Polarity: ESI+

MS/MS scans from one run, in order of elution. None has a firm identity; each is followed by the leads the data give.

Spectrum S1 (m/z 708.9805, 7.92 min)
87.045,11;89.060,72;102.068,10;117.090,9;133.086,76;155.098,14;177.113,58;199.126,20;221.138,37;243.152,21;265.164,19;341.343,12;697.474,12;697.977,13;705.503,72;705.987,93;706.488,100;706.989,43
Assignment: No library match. No confident formula. Fragments with one fitting formula: 133.086 C6H13O3+, 89.060 C4H9O2+. Commonly read as 133.086 (polyethylene glycol unit), 89.060 (polyethylene glycol unit), though other structures fit.

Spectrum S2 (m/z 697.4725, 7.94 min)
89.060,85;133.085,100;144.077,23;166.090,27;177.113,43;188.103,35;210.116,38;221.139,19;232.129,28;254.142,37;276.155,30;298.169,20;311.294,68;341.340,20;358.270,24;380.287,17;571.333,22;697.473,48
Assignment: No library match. No confident formula. Fragments with one fitting formula: 144.077 C5H10N3O2+, 89.060 C4H9O2+. Commonly read as 89.060 (polyethylene glycol unit), though other structures fit.

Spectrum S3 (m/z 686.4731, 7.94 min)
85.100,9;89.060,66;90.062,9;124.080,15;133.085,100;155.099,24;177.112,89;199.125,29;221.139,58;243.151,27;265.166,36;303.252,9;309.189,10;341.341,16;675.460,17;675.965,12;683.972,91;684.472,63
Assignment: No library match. No confident formula. Fragments with one fitting formula: 89.060 C4H9O2+. Commonly read as 89.060 (polyethylene glycol unit), though other structures fit.
